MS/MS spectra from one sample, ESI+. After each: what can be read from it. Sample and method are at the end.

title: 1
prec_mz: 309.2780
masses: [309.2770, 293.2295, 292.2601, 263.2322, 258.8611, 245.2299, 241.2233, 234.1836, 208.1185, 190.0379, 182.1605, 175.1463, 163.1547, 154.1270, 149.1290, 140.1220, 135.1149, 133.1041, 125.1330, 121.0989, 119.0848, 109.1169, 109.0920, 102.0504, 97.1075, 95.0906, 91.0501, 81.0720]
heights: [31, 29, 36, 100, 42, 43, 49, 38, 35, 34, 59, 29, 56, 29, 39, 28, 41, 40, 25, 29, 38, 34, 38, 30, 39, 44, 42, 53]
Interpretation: Ion formula probably C20H37O2+. Much of the strong signal is not assigned to this ion. Elutes at 450 s.

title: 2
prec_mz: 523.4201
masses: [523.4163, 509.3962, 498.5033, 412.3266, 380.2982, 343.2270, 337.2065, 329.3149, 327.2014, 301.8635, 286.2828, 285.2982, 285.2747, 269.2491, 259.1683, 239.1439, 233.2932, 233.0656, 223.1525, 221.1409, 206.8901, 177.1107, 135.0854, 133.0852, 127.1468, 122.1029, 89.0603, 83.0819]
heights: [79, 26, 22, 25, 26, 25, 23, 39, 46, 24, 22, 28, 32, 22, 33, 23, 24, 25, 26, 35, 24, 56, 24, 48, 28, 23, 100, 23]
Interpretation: Ion formula probably C28H59O8+. Elutes at 451 s.

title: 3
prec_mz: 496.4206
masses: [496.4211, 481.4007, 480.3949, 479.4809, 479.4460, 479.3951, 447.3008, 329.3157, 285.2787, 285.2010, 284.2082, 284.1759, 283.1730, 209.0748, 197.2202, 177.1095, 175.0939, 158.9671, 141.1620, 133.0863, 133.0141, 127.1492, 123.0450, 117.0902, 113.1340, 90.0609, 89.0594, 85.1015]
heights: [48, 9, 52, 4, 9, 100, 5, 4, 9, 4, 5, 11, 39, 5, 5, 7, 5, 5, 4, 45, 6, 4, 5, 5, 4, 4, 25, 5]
label: ["C26H58NO7+ precursor", null, null, null, null, "C26H55O7+ (NH3 lost)", null, null, null, null, null, null, "C12H27O7+", null, null, null, null, null, null, null, "C4H5O5+", "C9H19+", "C7H7O2+", "C6H13O2+", null, null, null, "C6H13+"]
Interpretation: Tentatively 3,6,9,12,15,18-Hexaoxadotriacontan-1-ol, CCCCCCCCCCCCCCOCCOCCOCCOCCOCCOCCO or a related isomer (C26H54O7, [M+NH4]+). Class: Organooxygen compounds. Elutes at 455 s.
Possible structures for C26H54O7 [M+NH4]+ (probability): 3,6,9,12,15,18-Hexaoxadotriacontan-1-ol, CCCCCCCCCCCCCCOCCOCCOCCOCCOCCOCCO (64%); something else (36%)

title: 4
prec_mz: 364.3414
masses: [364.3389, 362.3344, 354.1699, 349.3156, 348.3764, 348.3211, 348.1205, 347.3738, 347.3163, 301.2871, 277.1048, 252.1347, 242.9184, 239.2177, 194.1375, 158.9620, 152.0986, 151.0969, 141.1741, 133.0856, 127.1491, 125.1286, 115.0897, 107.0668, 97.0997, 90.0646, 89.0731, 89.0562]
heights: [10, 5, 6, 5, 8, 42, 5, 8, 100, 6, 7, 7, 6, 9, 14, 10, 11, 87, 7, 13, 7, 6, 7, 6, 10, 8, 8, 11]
label: ["C20H46NO4+ precursor", null, null, null, null, null, null, null, "C20H43O4+ (NH3 lost)", null, null, null, null, null, "C8H20NO4+", null, null, "C6H15O4+", null, null, "C9H19+", null, null, null, "C7H13+", null, null, null]
Interpretation: C20H46NO4+; most likely C20H42O4 as [M+NH4]+. No structure assigned. This scan alone may not settle the call. Elutes at 457 s.
Possible structures for C20H42O4 [M+NH4]+ (probability): 2-[2-(2-tetradecoxyethoxy)ethoxy]ethanol, CCCCCCCCCCCCCCOCCOCCOCCO (24%); 2-[2-(2-tetradecan-2-yloxyethoxy)ethoxy]ethanol, CCCCCCCCCCCCC(C)OCCOCCOCCO (7%); something else (69%)

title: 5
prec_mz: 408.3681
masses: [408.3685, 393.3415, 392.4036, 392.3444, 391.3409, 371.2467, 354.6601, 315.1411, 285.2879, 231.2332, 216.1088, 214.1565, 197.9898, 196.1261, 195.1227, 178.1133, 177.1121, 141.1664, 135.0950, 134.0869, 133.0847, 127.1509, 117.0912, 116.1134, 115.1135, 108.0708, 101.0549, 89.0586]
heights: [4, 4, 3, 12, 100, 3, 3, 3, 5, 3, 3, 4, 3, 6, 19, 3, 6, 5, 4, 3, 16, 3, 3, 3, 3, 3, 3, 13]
label: ["C22H50NO5+ precursor", null, null, null, "C22H47O5+ (NH3 lost)", null, null, null, null, null, null, null, null, null, "C8H19O5+", null, null, null, null, null, null, null, null, null, null, null, null, null]
Interpretation: Tentatively 2-[2-[2-(2-tetradecoxyethoxy)ethoxy]ethoxy]ethanol, CCCCCCCCCCCCCCOCCOCCOCCOCCO or a related isomer (C22H46O5, [M+NH4]+). Class: Organooxygen compounds. Elutes at 458 s.
Possible structures for C22H46O5 [M+NH4]+ (probability): 2-[2-[2-(2-tetradecoxyethoxy)ethoxy]ethoxy]ethanol, CCCCCCCCCCCCCCOCCOCCOCCOCCO (58%); something else (42%)

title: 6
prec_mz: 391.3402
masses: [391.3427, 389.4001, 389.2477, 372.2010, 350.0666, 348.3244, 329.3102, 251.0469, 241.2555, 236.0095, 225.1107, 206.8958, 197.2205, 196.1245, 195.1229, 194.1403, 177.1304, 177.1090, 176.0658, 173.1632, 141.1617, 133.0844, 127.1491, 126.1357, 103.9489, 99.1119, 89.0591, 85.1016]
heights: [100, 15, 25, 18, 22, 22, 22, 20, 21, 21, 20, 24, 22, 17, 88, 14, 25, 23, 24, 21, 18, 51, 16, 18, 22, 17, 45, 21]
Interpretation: Ion formula probably C22H47O5+. Much of the strong signal is not assigned to this ion. Elutes at 458 s.

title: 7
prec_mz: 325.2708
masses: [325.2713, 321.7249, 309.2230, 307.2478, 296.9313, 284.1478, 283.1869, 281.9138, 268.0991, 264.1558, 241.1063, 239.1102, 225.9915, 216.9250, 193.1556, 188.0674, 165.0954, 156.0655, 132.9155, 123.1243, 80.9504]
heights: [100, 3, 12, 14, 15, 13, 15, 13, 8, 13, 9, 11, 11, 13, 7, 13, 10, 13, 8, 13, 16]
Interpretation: Ion formula probably C20H37O3+. This scan alone may not settle the call. Much of the strong signal is not assigned to this ion. Elutes at 459 s.

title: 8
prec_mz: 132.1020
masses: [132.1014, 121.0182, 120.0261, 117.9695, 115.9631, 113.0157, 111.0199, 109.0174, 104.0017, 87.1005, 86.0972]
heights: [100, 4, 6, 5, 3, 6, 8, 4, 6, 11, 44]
label: ["C6H14NO2+ precursor", null, null, null, null, null, null, null, null, null, "C5H12N+ (CH2O2 lost)"]
Interpretation: C6H14NO2+; most likely C6H13NO2 as [M+H]+. No structure assigned. Class: Carboxylic acids and derivatives. This scan alone may not settle the call. Elutes at 460 s.
Possible structures for C6H13NO2 [M+H]+ (probability): Leucine, CC(C)CC(N)C(=O)O (45%); Isoleucine, CCC(C)C(N)C(=O)O (9%); something else (46%)

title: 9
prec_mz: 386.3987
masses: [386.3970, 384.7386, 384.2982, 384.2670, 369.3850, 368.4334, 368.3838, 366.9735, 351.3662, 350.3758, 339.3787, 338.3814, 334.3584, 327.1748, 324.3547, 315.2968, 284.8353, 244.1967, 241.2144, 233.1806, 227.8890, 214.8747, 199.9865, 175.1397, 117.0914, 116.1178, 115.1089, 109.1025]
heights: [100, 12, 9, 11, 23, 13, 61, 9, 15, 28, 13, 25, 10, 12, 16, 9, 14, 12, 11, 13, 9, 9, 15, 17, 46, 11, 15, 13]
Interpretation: Ion formula probably C24H52NO2+. Elutes at 461 s.

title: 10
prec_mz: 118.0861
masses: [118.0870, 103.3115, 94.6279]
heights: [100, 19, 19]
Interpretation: Ion formula probably C5H12NO2+. This scan alone may not settle the call. Elutes at 462 s.

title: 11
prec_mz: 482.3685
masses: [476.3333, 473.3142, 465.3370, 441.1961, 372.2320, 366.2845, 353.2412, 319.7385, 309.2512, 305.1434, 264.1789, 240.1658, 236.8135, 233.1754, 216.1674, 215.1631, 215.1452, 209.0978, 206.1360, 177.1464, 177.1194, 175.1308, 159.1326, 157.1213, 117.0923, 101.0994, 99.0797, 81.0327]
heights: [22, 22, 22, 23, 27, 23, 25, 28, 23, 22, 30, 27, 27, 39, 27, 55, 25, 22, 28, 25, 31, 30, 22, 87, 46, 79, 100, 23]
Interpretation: Ion formula probably C24H52NO8+. This ion alone may not settle the call. Elutes at 465 s.

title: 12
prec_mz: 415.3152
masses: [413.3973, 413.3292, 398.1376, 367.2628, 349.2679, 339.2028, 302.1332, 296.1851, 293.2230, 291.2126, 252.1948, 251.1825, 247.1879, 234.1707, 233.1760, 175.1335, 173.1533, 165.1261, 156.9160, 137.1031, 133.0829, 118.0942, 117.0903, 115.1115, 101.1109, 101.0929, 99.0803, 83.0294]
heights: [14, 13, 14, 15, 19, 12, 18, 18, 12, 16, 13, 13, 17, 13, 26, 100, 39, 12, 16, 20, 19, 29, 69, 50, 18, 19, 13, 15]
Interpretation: Formula candidates: C22H43N2O5+ (score 0.10, explains 45%). Elutes at 467 s.

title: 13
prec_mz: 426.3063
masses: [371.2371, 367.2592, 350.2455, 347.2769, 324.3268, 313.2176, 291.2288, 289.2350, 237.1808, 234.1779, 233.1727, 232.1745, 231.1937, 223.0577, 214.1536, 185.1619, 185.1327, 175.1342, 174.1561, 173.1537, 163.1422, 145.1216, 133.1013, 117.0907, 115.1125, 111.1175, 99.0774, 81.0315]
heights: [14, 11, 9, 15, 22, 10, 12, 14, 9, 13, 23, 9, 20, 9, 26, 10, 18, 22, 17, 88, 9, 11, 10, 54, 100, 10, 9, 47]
label: [null, null, null, "C19H39O5+ (CH5NO3 lost)", null, null, null, "C16H33O4+", null, null, "C12H25O4+", null, "C13H27O3+", null, null, null, "C14H17+", "C9H19O3+", null, "C10H21O2+", null, "C8H17O2+", "C10H13+", "C6H13O2+", "C7H15O+", "C8H15+", null, null]
Interpretation: Ion formula probably C20H44NO8+. Elutes at 468 s.

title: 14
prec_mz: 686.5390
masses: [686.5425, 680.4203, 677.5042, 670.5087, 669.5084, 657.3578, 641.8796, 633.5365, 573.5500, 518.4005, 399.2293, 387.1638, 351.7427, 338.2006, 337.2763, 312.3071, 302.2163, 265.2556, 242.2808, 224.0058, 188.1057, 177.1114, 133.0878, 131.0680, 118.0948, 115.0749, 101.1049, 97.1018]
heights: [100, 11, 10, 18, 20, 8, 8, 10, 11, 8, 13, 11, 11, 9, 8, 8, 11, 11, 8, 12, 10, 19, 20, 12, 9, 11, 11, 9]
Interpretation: Ion formula probably C35H76NO11+. This scan alone may not settle the call. Elutes at 468 s.

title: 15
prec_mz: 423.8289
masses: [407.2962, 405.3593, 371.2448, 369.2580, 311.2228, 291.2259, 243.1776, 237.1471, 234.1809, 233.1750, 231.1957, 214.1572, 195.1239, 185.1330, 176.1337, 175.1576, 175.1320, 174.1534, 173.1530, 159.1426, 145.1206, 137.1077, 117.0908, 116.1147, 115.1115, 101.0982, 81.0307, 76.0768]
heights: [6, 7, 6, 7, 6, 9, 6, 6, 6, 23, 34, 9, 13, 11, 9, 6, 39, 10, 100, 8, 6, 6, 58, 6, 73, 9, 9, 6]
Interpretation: Fragments with one fitting formula: 137.1077 C8H13N2+, 76.0768 C3H10NO+. Elutes at 471 s.

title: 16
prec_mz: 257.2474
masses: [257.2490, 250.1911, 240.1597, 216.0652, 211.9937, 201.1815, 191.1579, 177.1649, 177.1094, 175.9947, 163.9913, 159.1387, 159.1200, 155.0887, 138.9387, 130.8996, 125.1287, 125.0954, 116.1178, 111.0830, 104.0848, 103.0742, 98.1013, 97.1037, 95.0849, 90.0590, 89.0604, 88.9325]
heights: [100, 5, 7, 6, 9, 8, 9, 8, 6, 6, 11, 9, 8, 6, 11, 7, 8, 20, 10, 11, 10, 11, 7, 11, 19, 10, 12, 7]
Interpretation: Ion formula probably C16H33O2+. Elutes at 471 s.

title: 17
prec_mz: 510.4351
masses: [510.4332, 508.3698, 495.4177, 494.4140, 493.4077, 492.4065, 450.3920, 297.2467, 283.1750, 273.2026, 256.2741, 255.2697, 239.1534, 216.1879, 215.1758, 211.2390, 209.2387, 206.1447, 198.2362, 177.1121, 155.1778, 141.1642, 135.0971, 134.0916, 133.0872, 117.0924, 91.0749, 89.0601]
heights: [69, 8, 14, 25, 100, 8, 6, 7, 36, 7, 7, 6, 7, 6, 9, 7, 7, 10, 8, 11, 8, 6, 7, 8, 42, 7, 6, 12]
label: ["C27H60NO7+ precursor", null, null, null, "C27H57O7+ (NH3 lost)", null, null, null, "C12H27O7+", null, null, "C17H35O+", null, null, null, null, null, null, null, null, "C11H23+", "C10H21+", null, null, null, "C6H13O2+", "C4H11O2+", null]
Interpretation: Tentatively CCCCCCCCCCCCCCCOCCOCCOCCOCCOCCOCCO or a related isomer (C27H56O7, [M+NH4]+). Class: Organooxygen compounds. This scan alone may not settle the call. Elutes at 472 s.
Possible structures for C27H56O7 [M+NH4]+ (probability): CCCCCCCCCCCCCCCOCCOCCOCCOCCOCCOCCO (57%); something else (43%)

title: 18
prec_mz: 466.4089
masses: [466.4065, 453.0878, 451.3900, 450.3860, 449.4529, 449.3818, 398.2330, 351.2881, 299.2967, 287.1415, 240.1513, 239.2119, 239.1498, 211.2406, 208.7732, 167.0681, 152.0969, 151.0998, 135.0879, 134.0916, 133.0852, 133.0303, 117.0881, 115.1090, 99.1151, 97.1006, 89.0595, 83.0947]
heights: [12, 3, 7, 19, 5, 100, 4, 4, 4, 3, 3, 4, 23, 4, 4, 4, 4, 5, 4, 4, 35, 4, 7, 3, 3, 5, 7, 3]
label: ["C25H56NO6+ precursor", null, null, null, null, "C25H53O6+ (NH3 lost)", null, null, null, null, null, null, "C10H23O6+", "C15H31+", null, null, null, null, null, null, null, null, null, null, null, "C7H13+", null, null]
Interpretation: C25H56NO6+; most likely C25H52O6 as [M+NH4]+. No structure assigned. Elutes at 473 s.
Possible structures for C25H52O6 [M+NH4]+ (probability): CCCCCCCCCCCCCCCOCCOCCOCCOCCOCCO (48%); CC(C)CCCC(C)CCCC(C)CCOCCOCCOCCOCCOCCO (4%); something else (48%)

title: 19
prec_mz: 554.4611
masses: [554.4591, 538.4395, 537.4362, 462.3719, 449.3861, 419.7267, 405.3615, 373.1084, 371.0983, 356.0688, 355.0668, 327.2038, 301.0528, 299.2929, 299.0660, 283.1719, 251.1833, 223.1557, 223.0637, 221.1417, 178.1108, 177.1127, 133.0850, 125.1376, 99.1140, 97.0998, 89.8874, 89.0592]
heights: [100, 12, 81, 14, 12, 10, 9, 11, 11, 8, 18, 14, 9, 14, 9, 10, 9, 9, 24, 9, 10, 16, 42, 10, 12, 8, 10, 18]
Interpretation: Precursor loses NH3 to 537.4362. Fragments with one fitting formula: 97.0998 C7H13+, 89.0592 C4H9O2+. Possible markers: 89.0592 (polyethylene glycol unit). Elutes at 475 s.

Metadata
Organism or sample type: Homo sapiens
Acquired on: maXis
This injection: treatment: common beauty products applied; clinical group: healthy; time: week 4; method: C18 positive ESI, maXis Q-TOF; material: skin swab, Armpit
Project: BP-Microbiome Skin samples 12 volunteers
